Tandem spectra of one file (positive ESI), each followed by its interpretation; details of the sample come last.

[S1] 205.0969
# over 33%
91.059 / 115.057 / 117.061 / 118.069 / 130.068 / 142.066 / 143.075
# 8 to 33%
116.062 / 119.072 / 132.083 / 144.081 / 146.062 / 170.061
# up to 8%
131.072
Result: Precursor loses H2O + NH3 to 170.061. Small ions: 144.081 C10H10N+. Retention time: 2.3 min.

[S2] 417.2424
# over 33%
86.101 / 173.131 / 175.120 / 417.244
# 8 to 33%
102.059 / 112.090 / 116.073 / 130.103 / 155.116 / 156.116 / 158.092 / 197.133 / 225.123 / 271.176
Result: C17H33N6O6+; most likely C17H32N6O6 as [M+H]+. No structure assigned. A better scan would help confirm this. Confidence 0.90. Retention time: 2.4 min.
Possible structures for C17H32N6O6 [M+H]+ (probability): CC(C)CC(NC(=O)CCC(N)C(=O)O)C(=O)NC(CCCN=C(N)N)C(=O)O 0.16; glutamylleucylarginine, CC(C)CC(NC(=O)C(N)CCC(=O)O)C(=O)NC(CCCN=C(N)N)C(=O)O 0.04; none of these 0.80
Assigned peaks: 158.092 C6H12N3O2+; 271.176 C12H23N4O3+; 417.244 precursor

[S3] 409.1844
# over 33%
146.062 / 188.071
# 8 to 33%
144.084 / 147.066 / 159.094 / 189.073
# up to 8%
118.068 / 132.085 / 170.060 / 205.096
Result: C22H25N4O4+; most likely C22H24N4O4 as [M+H]+. No structure assigned. A better scan would help confirm this. Confidence 0.88. Retention time: 2.3 min.
Assigned peaks: 188.071 C11H10NO2+

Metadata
Sample origin: Mus musculus
MS platform: maXis 4G
Preparation in this study: Samples extracted with methanol-water (7:3) with sulfadimethoxine internal standard; reverse phase C18 LC-MS on a maXis qTOF, positive electrospray.
Sample metadata: material: stomach; treatment: taurocholic acid gavage; extract: methanol-water (7:3)
Dataset: Bile acids gavage experiment
